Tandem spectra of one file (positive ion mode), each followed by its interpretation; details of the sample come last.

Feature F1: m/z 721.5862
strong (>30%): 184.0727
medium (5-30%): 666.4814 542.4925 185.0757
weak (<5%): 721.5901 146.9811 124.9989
Tentatively the lipid PC O-31:1 (C39H78NO7P, [M+NH4]+). It comes off at 10.7 min.

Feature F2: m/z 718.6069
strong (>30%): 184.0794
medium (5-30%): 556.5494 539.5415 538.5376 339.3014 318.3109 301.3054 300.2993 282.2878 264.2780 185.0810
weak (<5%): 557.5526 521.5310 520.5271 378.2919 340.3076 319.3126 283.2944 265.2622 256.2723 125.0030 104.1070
Neutral losses: C6H10O5 to 556.5494, C6H12O6 to 538.5376. It comes off at 10.9 min.

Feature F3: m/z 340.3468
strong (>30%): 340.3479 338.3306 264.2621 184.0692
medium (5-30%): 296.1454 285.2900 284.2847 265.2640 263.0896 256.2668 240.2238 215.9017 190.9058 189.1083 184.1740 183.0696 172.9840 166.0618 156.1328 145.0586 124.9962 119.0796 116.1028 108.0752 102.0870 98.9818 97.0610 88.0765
Neutral losses: C4H8 to 284.2847. Small ions: 119.0796 C4H11N2O2+. It comes off at 11.0 min.

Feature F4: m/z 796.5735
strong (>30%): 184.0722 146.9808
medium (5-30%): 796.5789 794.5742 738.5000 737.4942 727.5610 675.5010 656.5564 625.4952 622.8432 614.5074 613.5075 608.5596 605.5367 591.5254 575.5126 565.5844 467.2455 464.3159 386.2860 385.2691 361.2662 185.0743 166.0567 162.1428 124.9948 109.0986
Neutral losses: C3H9N to 737.4942. It comes off at 11.2 min.

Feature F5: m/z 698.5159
strong (>30%): 339.2895 337.2747 335.2588 184.0764
medium (5-30%): 540.5423 522.5301 387.1820 364.2615 [C25H34NO+] 363.2933 362.2507 338.2776 336.2621 312.2607 311.2590 304.2722 279.2726 266.2840 [C18H36N+] 265.2529 264.2626 263.2341 [C18H31O+] 155.0090 [C3H8O5P+] 147.1180 145.1068 137.0934 131.0832 [C10H11+] 116.0127 111.0817 107.0861
Tentative composition C39H73NO7P+. A better scan would help confirm this. It comes off at 11.9 min.

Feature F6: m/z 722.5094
strong (>30%): 337.2719 [C21H37O3+] 184.0726
medium (5-30%): 720.5588 390.2762 364.2607 362.2751 361.2721 [C23H37O3+] 279.2668 [C19H35O+] 266.2841 [C18H36N+] 185.0751
weak (<5%): 719.5724 680.4725 679.4678 585.5255 583.5096 363.2841 203.1784 [C15H23+] 164.0069 [C2H8NNaO4P+] 161.1317 133.1000 124.9985 123.1155 121.0993 119.0846 91.0522
Tentative composition C39H74NNaO7P+. Likely class: Glycerophospholipids. It comes off at 12.5 min.

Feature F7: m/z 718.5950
strong (>30%): 578.5664 577.5630 [C42H73+] 184.0871
medium (5-30%): 579.5705 265.2718 239.2544
weak (<5%): 339.3123 313.2965 308.3169 282.3013 266.2736 247.2621 240.2572 185.0883 149.1429 135.1261 125.0084 123.1262 121.1082 109.1094
Tentative composition C44H80NO6+. A better scan would help confirm this. It comes off at 12.7 min.

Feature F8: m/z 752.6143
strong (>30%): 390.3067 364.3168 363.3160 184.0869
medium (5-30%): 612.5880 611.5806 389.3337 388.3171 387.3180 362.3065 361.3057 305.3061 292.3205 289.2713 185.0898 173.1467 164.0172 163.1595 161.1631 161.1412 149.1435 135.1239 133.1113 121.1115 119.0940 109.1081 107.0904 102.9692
Small ions: 161.1631 C8H21N2O+. It comes off at 12.8 min.

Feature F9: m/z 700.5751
strong (>30%): 364.2868 339.3109 337.2966
medium (5-30%): 658.4570 573.5225 [C38H69O3+] 561.5770 559.5437 [C38H71O2+] 533.2054 531.5084 [C36H67O2+] 419.2481 338.2976 322.8704 312.2791 284.3230 279.2897 266.2980 263.2520 261.2739 258.1248 189.1759 184.0813 [C5H14NO6+] 163.0298 160.9123 149.1377 110.1060 99.0863 97.1037 95.0946
Tentatively the lipid HexCer 34:1;O2 (C40H77NO8, [M+H]+). A better scan would help confirm this. It comes off at 12.9 min.

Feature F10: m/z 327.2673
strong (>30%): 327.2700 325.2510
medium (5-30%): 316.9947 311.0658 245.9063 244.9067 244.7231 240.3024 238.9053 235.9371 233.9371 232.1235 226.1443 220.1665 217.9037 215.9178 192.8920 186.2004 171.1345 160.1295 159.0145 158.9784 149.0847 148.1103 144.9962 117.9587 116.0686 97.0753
Small ions: 116.0686 C5H10NO2+, 97.0753 C5H9N2+. It comes off at 14.2 min.

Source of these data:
Organism or sample type: Homo sapiens
Instrument: maXis
Preparation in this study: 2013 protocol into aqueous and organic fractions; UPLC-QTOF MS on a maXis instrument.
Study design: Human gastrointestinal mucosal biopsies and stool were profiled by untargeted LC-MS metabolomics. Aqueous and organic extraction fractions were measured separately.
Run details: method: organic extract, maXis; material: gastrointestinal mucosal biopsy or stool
Project: Human dataset
